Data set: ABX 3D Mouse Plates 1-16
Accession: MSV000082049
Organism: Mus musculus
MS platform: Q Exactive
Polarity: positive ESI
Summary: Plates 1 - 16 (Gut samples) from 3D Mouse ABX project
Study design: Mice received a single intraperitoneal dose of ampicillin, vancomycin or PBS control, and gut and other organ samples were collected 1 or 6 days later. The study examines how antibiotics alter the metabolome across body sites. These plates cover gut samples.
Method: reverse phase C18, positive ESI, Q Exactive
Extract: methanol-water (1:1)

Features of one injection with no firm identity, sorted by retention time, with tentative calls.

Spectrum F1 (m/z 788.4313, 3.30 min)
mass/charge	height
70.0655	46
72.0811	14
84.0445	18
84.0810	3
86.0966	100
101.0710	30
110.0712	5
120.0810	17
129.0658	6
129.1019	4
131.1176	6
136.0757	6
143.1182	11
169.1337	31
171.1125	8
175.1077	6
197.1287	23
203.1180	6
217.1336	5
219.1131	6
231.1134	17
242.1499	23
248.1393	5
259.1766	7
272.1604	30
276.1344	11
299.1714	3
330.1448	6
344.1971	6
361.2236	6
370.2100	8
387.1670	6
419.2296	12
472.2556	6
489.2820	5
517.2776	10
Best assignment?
Fragment formulas: 169.1337 C9H17N2O+, 101.0710 C4H9N2O+, 86.0966 C5H12N+, 70.0655 C4H8N+. C37H58N9O10+; most likely C37H57N9O10 as [M+H]+. No structure assigned.

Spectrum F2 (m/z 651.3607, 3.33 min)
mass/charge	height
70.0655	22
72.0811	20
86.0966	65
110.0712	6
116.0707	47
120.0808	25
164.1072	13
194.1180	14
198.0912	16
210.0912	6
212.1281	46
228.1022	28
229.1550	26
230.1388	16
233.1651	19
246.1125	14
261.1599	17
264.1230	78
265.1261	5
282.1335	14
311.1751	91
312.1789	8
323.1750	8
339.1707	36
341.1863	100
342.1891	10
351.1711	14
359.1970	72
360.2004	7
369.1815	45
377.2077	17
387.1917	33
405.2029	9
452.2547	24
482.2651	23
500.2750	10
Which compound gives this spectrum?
Assigned ions: 359.1970 C20H27N2O4+, 341.1863 C20H25N2O3+, 311.1751 C19H23N2O2+, 264.1230 C14H18NO4+, 116.0707 C5H10NO2+, 86.0966 C5H12N+. Ion formula probably C32H51N4O10+.

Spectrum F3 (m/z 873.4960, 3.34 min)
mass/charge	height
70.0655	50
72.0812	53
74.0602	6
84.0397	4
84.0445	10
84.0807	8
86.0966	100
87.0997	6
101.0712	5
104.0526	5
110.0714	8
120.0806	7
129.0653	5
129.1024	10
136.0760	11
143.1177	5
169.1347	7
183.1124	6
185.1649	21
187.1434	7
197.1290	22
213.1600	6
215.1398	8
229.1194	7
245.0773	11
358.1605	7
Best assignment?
Ion formula probably C39H69N8O14+.

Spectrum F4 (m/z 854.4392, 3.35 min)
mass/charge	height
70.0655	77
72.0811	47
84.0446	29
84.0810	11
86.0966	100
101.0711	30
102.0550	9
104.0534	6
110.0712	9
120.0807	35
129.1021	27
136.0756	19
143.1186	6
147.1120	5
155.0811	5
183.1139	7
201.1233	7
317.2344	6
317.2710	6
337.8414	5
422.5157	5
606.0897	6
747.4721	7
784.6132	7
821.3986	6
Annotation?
C39H61N9NaO11+; most likely C39H61N9O11 as [M+Na]+. No structure assigned. Another ion of the same compound would help confirm this.

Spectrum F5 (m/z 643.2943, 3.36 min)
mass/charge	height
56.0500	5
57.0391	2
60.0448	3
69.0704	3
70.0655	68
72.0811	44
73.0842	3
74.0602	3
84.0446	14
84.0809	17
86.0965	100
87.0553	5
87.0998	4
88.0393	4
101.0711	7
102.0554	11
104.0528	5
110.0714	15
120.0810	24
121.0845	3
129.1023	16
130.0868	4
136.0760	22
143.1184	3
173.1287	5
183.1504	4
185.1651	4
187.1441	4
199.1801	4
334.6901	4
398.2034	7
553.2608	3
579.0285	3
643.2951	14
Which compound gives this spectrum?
C30H44N4NaO10+; most likely C30H44N4O10 as [M+Na]+. No structure assigned. Another ion of the same compound would help confirm this.

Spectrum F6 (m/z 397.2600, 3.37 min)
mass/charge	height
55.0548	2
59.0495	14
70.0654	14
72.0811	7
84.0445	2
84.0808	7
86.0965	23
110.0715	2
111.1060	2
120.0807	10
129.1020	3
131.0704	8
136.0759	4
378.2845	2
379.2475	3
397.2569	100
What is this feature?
Tentative formulas, best first: C23H33N4O2+ (score 0.72, explains 79%). The first would be C23H32N4O2 as [M+H]+. Assuming C23H33N4O2+: assigned ions: 86.0965 C5H12N+, 70.0654 C4H8N+, 59.0495 C3H7O+. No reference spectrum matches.

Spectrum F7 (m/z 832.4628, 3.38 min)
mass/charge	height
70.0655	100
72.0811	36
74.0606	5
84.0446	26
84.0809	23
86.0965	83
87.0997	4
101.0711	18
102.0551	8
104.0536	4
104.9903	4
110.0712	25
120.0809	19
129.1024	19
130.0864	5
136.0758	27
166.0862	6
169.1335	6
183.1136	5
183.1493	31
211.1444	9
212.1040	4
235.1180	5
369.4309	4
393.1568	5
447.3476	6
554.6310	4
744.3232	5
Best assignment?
Small ions: 86.0965 C5H12N+, 72.0811 C4H10N+, 70.0655 C4H8N+. No confident formula. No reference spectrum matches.

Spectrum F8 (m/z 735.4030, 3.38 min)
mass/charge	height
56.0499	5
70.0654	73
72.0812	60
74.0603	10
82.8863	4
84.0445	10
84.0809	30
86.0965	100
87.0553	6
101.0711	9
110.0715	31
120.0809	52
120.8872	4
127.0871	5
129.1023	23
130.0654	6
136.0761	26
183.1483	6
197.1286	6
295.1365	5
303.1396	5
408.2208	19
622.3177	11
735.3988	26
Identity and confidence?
Small ions: 86.0965 C5H12N+, 72.0812 C4H10N+, 70.0654 C4H8N+. No confident formula. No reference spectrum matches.
